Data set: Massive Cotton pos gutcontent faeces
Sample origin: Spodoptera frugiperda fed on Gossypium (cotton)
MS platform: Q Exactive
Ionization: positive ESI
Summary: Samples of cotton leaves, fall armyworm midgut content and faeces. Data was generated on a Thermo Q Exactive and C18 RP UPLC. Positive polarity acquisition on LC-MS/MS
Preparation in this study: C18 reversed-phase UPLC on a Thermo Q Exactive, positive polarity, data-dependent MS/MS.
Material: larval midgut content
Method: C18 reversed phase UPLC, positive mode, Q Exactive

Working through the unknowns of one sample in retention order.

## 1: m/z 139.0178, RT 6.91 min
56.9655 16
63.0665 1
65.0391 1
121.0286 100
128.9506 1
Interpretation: Likely inorganic or metal-containing ion. A better scan would help confirm this.

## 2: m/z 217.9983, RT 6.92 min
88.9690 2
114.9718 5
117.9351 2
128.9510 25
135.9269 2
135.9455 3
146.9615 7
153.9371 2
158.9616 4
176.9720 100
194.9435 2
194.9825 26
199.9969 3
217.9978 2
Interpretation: Likely inorganic or metal-containing ion.

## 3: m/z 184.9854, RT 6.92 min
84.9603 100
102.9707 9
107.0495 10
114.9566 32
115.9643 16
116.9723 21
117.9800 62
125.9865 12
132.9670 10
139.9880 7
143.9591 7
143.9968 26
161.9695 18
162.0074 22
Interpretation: Likely inorganic or metal-containing ion.

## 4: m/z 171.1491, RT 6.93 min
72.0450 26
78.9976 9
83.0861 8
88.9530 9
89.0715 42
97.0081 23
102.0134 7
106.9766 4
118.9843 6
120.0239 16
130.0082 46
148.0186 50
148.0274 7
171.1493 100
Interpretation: The ion is C9H19N2O+.

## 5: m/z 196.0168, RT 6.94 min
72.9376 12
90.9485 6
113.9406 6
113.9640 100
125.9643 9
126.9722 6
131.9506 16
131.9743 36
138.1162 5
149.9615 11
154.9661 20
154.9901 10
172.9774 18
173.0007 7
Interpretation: Likely inorganic or metal-containing ion.

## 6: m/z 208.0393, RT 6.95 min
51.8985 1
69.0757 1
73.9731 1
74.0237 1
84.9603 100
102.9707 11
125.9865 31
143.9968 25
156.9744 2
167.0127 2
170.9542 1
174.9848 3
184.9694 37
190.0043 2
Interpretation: Likely calcium adduct ion: CaC7H10N3O2+.

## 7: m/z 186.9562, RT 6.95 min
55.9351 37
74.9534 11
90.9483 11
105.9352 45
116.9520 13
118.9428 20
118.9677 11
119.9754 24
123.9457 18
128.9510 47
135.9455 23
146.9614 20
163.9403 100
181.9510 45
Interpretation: Likely inorganic or metal-containing ion.

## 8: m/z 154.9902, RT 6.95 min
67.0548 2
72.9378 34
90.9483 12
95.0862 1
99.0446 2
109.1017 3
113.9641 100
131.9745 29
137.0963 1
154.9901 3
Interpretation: Likely inorganic or metal-containing ion.

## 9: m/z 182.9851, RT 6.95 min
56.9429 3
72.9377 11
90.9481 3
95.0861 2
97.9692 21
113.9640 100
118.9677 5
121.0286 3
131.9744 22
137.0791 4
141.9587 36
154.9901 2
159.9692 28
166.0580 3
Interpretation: Likely inorganic or metal-containing ion.

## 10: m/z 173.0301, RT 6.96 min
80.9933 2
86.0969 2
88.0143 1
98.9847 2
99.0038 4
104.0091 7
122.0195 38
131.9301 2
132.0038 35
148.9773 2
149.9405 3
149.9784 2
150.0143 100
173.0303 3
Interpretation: Likely inorganic or metal-containing ion. A better scan would help confirm this.

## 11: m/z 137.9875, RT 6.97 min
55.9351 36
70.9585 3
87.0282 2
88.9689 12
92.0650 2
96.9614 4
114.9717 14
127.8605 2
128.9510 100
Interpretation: Likely inorganic or metal-containing ion.

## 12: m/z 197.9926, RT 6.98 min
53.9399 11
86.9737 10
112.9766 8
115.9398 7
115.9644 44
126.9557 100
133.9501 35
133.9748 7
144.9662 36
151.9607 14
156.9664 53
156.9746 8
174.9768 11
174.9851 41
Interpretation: Likely inorganic or metal-containing ion.

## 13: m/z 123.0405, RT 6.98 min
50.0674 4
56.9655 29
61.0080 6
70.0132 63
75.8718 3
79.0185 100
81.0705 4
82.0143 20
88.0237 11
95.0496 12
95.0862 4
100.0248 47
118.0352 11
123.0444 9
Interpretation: Likely magnesium adduct ion: MgC4H7N2O+.

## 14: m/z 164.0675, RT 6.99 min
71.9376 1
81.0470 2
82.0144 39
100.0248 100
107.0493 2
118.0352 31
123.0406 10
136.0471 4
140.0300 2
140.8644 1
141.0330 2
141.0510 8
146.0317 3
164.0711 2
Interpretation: Likely magnesium adduct ion: MgC6H10N3O+.

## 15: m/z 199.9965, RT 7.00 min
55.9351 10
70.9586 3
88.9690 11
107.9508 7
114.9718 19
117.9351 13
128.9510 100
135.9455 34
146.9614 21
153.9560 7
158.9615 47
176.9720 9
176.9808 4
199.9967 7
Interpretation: Likely inorganic or metal-containing ion.

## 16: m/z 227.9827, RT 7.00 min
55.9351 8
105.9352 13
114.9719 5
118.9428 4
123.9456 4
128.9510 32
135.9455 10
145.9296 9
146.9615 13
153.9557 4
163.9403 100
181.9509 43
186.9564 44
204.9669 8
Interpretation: Likely inorganic or metal-containing ion.

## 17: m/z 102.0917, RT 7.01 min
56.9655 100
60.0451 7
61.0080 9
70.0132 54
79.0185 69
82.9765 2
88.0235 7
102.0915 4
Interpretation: Ion formula probably C5H12NO+. This ion alone may not settle the call. Some main peaks are unassigned, so the spectrum may be mixed.

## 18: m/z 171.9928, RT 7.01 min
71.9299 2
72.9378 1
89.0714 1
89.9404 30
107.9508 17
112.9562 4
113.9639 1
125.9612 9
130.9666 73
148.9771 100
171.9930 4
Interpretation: Likely inorganic or metal-containing ion.

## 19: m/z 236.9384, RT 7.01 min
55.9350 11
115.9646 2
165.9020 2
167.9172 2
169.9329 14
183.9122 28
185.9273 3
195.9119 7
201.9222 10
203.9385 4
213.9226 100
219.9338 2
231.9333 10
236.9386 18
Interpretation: Likely inorganic or metal-containing ion.

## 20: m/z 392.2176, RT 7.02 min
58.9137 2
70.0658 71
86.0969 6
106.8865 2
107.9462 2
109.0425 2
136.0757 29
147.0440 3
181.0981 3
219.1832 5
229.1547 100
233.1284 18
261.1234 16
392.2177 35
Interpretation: Tentatively Tyr-Pro-Ile, CCC(C)C(NC(=O)C1CCCN1C(=O)C(N)Cc1ccc(O)cc1)C(=O)O or a related isomer (C20H29N3O5, [M+H]+).
Peak assignments: 70.0658: C4H8N+ | 86.0969: C5H12N+ | 136.0757: C8H10NO+ | 229.1547: C11H21N2O3+ | 233.1284: C13H17N2O2+ | 261.1234: C14H17N2O3+ | 392.2177: C20H30N3O5+ (precursor)
Structure candidates for C20H29N3O5 [M+H]+, most likely first: Tyr-Pro-Ile, CCC(C)C(NC(=O)C1CCCN1C(=O)C(N)Cc1ccc(O)cc1)C(=O)O (0.19) | Tyr-Pro-Leu, CC(C)CC(NC(=O)C1CCCN1C(=O)C(N)Cc1ccc(O)cc1)C(=O)O (0.18) | something else (0.63)

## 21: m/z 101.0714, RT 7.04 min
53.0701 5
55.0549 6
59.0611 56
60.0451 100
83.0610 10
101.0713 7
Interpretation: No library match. No formula scored well. Mass differences fit H2O to 83.0610, C2H2O to 59.0611. Small ions: 83.0610 C4H7N2+, 55.0549 C4H7+.

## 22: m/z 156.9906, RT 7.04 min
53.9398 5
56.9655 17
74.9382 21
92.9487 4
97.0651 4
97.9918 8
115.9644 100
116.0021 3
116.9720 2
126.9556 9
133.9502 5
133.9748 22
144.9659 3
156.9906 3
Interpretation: Likely inorganic or metal-containing ion.

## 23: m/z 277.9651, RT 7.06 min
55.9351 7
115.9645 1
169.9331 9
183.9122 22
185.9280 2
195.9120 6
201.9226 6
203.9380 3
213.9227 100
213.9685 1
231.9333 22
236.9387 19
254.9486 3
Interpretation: Likely inorganic or metal-containing ion.

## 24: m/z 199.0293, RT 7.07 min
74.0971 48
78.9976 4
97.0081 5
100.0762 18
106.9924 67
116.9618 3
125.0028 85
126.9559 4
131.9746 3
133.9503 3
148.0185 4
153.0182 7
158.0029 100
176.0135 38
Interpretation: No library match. No formula scored well.

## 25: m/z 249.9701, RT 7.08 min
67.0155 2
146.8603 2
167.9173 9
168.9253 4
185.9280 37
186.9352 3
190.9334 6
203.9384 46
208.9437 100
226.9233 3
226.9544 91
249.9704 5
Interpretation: Likely inorganic or metal-containing ion.

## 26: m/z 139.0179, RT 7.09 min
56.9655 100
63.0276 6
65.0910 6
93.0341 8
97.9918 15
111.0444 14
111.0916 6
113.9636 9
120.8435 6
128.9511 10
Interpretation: Likely inorganic or metal-containing ion. A better scan would help confirm this.

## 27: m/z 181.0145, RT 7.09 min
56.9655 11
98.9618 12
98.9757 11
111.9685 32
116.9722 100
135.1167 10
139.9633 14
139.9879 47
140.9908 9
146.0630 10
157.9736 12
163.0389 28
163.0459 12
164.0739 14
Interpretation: Likely inorganic or metal-containing ion.

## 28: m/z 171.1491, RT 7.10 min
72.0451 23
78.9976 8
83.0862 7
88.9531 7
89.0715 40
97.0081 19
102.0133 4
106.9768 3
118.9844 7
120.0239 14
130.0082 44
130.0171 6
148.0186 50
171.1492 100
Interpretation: The ion is C9H19N2O+.

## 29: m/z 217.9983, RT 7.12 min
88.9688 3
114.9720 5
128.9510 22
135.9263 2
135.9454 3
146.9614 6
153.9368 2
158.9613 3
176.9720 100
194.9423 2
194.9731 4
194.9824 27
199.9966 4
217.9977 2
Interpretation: Likely inorganic or metal-containing ion.
